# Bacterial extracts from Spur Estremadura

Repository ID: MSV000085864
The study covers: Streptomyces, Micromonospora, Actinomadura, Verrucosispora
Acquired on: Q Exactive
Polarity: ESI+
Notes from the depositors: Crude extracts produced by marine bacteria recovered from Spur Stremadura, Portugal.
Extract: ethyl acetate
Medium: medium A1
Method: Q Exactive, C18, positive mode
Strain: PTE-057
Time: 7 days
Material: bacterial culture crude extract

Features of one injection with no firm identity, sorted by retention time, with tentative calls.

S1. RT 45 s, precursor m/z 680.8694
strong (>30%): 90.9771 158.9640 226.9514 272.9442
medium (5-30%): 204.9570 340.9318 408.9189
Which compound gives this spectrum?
Likely inorganic or metal-containing ion. (p = 0.80)

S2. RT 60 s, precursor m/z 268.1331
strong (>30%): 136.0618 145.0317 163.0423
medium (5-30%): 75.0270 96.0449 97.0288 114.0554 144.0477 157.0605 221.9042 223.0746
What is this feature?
Losses from the precursor: C2H7N to 223.0746. Low-mass fragments fit 114.0554 C5H8NO2+, 97.0288 C5H5O2+, 96.0449 C5H6NO+. No confident formula. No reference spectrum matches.

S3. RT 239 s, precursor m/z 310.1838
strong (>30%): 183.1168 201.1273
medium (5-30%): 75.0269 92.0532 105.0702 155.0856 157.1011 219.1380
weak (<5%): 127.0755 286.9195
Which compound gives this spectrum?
Tentative formulas, best first: C17H28NO2S+ (81% of fragment height). The first would be C17H27NO2S as [M+H]+. Under C17H28NO2S+: peaks explained: 219.1380 C14H19O2+, 201.1273 C14H17O+, 183.1168 C14H15+, 157.1011 C12H13+, 155.0856 C12H11+, 127.0755 C7H11O2+, 105.0702 C8H9+, 92.0532 C3H10NS+, 75.0269 C3H7S+. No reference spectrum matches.

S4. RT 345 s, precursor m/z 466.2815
strong (>30%): 109.1015 [C8H13+] 182.0811 [C9H12NO3+] 266.1397 [C14H20NO4+] 466.2803 [precursor]
medium (5-30%): 123.0805 [C8H11O+] 123.1167 [C9H15+] 125.0965 [C8H13O+] 169.1230 [C10H17O2+] 183.0887 236.1279 [C13H18NO3+] 238.1071 [C12H16NO4+] 238.1440 [C13H20NO3+] 278.1381 [C15H20NO4+ loss of C10H20O3] 280.1545 [C15H22NO4+ loss of C10H18O3] 296.1488 [C15H22NO5+ loss of C10H18O2] 322.1654 [C17H24NO5+ loss of C8H16O2] 430.2579 [C25H36NO5+ loss of 2 H2O] 448.2689 [C25H38NO6+ loss of H2O]
Annotation?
C25H40NO7+; most likely C25H39NO7 as [M+H]+. No structure assigned. Class: Prenol lipids. (p = 0.75)

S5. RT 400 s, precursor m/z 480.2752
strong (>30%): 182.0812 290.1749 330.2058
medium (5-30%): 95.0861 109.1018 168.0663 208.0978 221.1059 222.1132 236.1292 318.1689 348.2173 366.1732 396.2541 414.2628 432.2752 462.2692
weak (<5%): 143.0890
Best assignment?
Tentative formulas, best first: C29H38NO5+ (83% of fragment height). The first would be C29H37NO5 as [M+H]+. Under C29H38NO5+: main product ions: 414.2628 C25H36NO4+, 396.2541 C25H34NO3+, 348.2173 C20H30NO4+, 330.2058 C20H28NO3+, 318.1689 C18H24NO4+, 290.1749 C17H24NO3+, 236.1292 C13H18NO3+, 222.1132 C12H16NO3+, 208.0978 C11H14NO3+, 182.0812 C9H12NO3+, 168.0663 C8H10NO3+, 109.1018 C8H13+, 95.0861 C7H11+. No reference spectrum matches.

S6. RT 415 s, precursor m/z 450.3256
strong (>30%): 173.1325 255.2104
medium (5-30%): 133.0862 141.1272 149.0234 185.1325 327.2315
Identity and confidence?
Low-mass fragments fit 173.1325 C13H17+, 133.0862 C6H13O3+. No confident formula. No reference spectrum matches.

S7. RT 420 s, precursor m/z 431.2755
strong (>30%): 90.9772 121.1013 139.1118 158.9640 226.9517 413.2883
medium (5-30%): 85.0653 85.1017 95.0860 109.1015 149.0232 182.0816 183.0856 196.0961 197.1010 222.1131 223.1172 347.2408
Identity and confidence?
Tentative composition C24H40NaO5+. This ion alone may not settle the call. Some main peaks are unassigned, so the spectrum may be mixed.
